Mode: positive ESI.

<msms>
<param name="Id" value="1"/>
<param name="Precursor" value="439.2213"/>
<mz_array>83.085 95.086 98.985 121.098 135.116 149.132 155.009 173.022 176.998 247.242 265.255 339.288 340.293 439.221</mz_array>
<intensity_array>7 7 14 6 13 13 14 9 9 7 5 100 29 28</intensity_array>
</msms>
By mass alone: 149.132 C11H17+, 135.116 C10H15+, 95.086 C7H11+, 83.085 C6H11+. Observed at 7.5 min.

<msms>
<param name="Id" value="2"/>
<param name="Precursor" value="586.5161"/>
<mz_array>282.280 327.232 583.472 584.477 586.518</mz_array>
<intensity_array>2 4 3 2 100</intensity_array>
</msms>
Composition C36H69NNaO3+; not identified further. Another ion of the same compound would help confirm this. Observed at 12.5 min.

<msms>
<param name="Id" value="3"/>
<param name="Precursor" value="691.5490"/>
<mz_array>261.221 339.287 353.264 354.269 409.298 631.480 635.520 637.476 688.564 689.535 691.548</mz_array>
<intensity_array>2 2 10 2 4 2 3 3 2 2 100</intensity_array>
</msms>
Tentative composition C40H76NaO7+. Observed at 11.3 min.
Peaks:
  m/z 261.221 C18H29O+
  m/z 353.264 C19H38NaO4+
  m/z 691.548 C40H76NaO7+ precursor

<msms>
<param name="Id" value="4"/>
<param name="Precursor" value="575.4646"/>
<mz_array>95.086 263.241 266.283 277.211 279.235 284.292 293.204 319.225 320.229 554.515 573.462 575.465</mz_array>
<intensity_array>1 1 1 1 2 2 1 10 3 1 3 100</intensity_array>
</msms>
Tentative composition C34H64NaO5+. Observed at 10.6 min.

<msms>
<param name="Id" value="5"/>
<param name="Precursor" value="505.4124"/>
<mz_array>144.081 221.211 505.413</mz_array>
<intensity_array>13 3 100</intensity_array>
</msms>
[M+Na]+ of C32H54N2O; probably Tryptamide 482.4, CCCCCCCCCCCCCCCCCCCCCC(=O)NCCc1c[nH]c2ccccc12 or a near isomer. Likely class: Indoles and derivatives. Another ion of the same compound would help confirm this. Observed at 10.7 min.
Peaks:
  m/z 144.081 C10H10N+
  m/z 505.413 C32H54N2NaO+ precursor

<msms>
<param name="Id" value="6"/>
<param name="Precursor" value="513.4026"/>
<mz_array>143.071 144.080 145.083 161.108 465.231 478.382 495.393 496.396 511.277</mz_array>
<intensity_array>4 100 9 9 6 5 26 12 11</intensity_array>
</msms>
Ion C32H53N2O3+, likely [M+H]+ of C32H52N2O3; structure open. Observed at 8.8 min.
Structure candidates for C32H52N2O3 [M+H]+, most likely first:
  O=C(O)CCCCCCCCCCCCCCCCCCCCC(=O)NCCc1c[nH]c2ccccc12 (in silico), p=0.09
  COC(=O)CCCCCCCCCCCCCCCCCCCC(=O)NCCc1c[nH]c2ccccc12 (in silico), p=0.05
  not listed, p=0.86
Peaks:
  m/z 144.080 C10H10N+
  m/z 161.108 C10H13N2+
  m/z 495.393 C32H51N2O2+ loss of H2O

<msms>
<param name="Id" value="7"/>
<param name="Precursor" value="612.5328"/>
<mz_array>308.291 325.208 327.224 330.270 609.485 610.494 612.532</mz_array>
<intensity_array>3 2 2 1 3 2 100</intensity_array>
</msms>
Composition C38H71NNaO3+; not identified further. Another ion of the same compound would help confirm this. Observed at 12.5 min.

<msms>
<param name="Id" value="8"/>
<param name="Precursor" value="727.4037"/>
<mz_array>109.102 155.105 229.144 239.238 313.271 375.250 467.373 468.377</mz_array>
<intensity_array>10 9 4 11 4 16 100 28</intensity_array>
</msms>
Probably PI 25:1;O, C34H63O14P, as [M+H]+. Observed at 7.7 min.
Peaks:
  m/z 155.105 C9H15O2+
  m/z 467.373 C28H51O5+

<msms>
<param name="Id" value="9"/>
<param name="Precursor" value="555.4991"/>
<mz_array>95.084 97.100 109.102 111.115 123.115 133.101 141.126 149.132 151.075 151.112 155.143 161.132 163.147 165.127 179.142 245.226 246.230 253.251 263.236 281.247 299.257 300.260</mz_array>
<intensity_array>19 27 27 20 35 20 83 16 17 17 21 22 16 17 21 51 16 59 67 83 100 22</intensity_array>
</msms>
Tentative composition C34H67O5+. Observed at 10.9 min.
Peaks:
  m/z 97.100 C7H13+
  m/z 109.102 C8H13+
  m/z 123.115 C9H15+
  m/z 133.101 C10H13+
  m/z 141.126 C9H17O+
  m/z 149.132 C11H17+
  m/z 151.075 C9H11O2+
  m/z 151.112 C10H15O+
  m/z 155.143 C10H19O+
  m/z 161.132 C12H17+
  m/z 163.147 C12H19+
  m/z 165.127 C11H17O+
  m/z 179.142 C12H19O+
  m/z 245.226 C18H29+
  m/z 253.251 C17H33O+
  m/z 263.236 C18H31O+
  m/z 281.247 C18H33O2+
  m/z 299.257 C18H35O3+

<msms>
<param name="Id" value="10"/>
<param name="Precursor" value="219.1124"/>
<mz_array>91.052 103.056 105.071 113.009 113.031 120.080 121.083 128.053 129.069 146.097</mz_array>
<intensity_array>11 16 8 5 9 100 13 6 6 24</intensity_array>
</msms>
By mass alone: 129.069 C10H9+, 120.080 C8H10N+. Tentative formulas, best first: C12H15N2O2+ (score 0.20, explains 32%). Observed at 2.9 min.

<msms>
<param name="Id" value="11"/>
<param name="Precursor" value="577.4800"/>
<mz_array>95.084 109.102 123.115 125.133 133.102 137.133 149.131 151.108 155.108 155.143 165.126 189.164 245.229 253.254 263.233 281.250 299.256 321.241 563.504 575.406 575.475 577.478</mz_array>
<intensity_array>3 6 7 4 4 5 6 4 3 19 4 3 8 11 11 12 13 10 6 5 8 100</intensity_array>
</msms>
By mass alone: 155.143 C10H19O+, 137.133 C10H17+. Observed at 11.0 min.

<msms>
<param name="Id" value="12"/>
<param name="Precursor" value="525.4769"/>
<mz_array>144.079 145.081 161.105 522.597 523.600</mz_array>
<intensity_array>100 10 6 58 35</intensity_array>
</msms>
Tentatively N-Pentacosanoyltryptamine, CCCCCCCCCCCCCCCCCCCCCCCCC(=O)NCCc1c[nH]c2ccccc12 or a related isomer (C35H60N2O, [M+H]+). Likely class: Indoles and derivatives. Observed at 11.5 min.
Structure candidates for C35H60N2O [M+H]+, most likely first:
  N-Pentacosanoyltryptamine, CCCCCCCCCCCCCCCCCCCCCCCCC(=O)NCCc1c[nH]c2ccccc12, p=0.63
  not listed, p=0.37
Peaks:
  m/z 144.079 C10H10N+

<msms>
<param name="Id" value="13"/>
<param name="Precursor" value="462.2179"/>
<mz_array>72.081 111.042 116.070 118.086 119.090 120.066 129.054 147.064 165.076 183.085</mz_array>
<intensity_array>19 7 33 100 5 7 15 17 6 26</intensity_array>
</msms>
By mass alone: 129.054 C6H9O3+, 118.086 C5H12NO2+, 116.070 C5H10NO2+, 72.081 C4H10N+. Observed at 0.3 min.

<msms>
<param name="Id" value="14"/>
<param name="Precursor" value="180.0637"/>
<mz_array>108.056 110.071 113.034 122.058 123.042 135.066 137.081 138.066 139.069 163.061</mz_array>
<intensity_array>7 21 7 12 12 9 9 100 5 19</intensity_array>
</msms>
By mass alone: 138.066 C6H8N3O+, 135.066 C6H7N4+, 113.034 C4H5N2O2+, 110.071 C5H8N3+, 108.056 C5H6N3+. Observed at 0.6 min.

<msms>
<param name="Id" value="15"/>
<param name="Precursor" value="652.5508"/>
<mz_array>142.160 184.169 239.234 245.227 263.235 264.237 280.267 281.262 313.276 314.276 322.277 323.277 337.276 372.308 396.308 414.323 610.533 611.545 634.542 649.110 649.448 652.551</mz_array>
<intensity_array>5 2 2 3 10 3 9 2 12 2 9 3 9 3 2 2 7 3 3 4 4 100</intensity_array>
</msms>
Tentative composition C39H74NO6+. This scan alone may not settle the call. Observed at 11.5 min.

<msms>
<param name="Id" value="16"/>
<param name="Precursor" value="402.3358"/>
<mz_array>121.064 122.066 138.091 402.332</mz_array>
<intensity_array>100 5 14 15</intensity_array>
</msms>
Tentatively the lipid FA 18:1 amide of tyramine (C26H43NO2, [M+H]+). Observed at 8.8 min.
Peaks:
  m/z 121.064 C8H9O+
  m/z 138.091 C8H12NO+
  m/z 402.332 C26H44NO2+ precursor

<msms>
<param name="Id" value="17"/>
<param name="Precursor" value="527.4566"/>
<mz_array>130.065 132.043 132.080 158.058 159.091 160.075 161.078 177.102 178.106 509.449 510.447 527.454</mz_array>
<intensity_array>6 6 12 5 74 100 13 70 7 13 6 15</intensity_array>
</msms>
[M+H]+ of C34H58N2O2; probably N-lignoceroyl-5-hydroxytryptamide, CCCCCCCCCCCCCCCCCCCCCCCC(=O)NCCc1c[nH]c2ccc(O)cc12 or a near isomer. Likely class: Indoles and derivatives. Observed at 11.2 min.
Structure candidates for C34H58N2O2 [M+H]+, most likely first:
  N-lignoceroyl-5-hydroxytryptamide, CCCCCCCCCCCCCCCCCCCCCCCC(=O)NCCc1c[nH]c2ccc(O)cc12, p=0.79
  not listed, p=0.21
Peaks:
  m/z 130.065 C9H8N+
  m/z 132.043 C8H6NO+
  m/z 132.080 C9H10N+
  m/z 159.091 C10H11N2+
  m/z 160.075 C10H10NO+
  m/z 177.102 C10H13N2O+
  m/z 527.454 C34H59N2O2+ precursor

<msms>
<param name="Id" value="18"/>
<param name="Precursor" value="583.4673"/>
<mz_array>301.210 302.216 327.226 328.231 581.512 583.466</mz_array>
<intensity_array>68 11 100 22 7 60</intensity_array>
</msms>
Tentative formulas, best first: C33H63N2O6+ (score 0.12, explains 65%). Observed at 12.4 min.

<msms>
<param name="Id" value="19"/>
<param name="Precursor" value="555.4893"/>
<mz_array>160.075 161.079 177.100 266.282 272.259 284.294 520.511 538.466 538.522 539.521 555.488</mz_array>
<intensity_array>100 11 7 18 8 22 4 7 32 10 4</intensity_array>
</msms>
[M+H]+ of C36H62N2O2; probably N-[2-(5-hydroxy-1H-indol-3-yl)ethyl]hexacosanamide, CCCCCCCCCCCCCCCCCCCCCCCCCC(=O)NCCc1c[nH]c2ccc(O)cc12 or a near isomer. Likely class: Indoles and derivatives. Observed at 11.0 min.
Structure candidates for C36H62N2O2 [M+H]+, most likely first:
  N-[2-(5-hydroxy-1H-indol-3-yl)ethyl]hexacosanamide, CCCCCCCCCCCCCCCCCCCCCCCCCC(=O)NCCc1c[nH]c2ccc(O)cc12, p=0.72
  not listed, p=0.28
Peaks:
  m/z 160.075 C10H10NO+
  m/z 266.282 C18H36N+
  m/z 284.294 C18H38NO+
  m/z 555.488 C36H63N2O2+ precursor

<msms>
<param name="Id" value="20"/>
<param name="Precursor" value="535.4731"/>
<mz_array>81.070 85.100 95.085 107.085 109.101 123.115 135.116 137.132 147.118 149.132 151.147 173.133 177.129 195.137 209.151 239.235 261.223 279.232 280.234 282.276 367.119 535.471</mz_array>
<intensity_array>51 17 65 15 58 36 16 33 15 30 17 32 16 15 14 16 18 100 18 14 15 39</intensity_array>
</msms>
Composition C34H63O4+; not identified further. Observed at 10.6 min.
Peaks:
  m/z 81.070 C6H9+
  m/z 85.100 C6H13+
  m/z 95.085 C7H11+
  m/z 107.085 C8H11+
  m/z 109.101 C8H13+
  m/z 135.116 C10H15+
  m/z 137.132 C10H17+
  m/z 149.132 C11H17+
  m/z 151.147 C11H19+
  m/z 195.137 C12H19O2+
  m/z 239.235 C16H31O+
  m/z 535.471 C34H63O4+ precursor

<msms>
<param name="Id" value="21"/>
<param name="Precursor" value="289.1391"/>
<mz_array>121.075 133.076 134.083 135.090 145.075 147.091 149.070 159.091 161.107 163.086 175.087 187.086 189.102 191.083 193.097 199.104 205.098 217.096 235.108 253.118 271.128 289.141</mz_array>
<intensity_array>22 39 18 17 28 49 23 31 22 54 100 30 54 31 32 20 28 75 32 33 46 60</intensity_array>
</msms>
Neutral losses: H2O to 271.128, 2 H2O to 253.118. Observed at 0.3 min.

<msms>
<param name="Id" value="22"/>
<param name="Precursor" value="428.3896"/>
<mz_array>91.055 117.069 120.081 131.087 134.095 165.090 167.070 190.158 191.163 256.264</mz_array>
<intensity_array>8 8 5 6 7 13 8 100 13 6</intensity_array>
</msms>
Tentative formulas, best first: C29H50NO+ (score 0.52, explains 32%). The first would be C29H49NO as [M+H]+. Assuming C29H50NO+: main product ions: 190.158 C13H20N+, 120.081 C8H10N+, 117.069 C9H9+. Observed at 10.3 min.

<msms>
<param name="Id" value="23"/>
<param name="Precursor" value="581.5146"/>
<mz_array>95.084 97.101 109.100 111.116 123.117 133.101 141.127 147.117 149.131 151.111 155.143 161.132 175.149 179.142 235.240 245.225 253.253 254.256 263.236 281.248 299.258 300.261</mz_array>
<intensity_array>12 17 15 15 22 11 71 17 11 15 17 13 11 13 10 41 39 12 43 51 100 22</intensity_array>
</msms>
By mass alone: 161.132 C12H17+, 155.143 C10H19O+, 151.111 C10H15O+, 149.131 C11H17+, 147.117 C11H15+, 141.127 C9H17O+, 133.101 C10H13+, 123.117 C9H15+, 111.116 C8H15+, 109.100 C8H13+, 97.101 C7H13+. Observed at 10.9 min.

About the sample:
Source given for the study: food metagenome
MS platform: maXis
Material: Chocolate_sweet_or_dark_with_almonds
Setting: solid material, frozen
Method: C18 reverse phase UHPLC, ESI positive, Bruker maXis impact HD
Extract: ethanol-water (19:1)
Study: GFOP - Food - Beverage - Data set 1
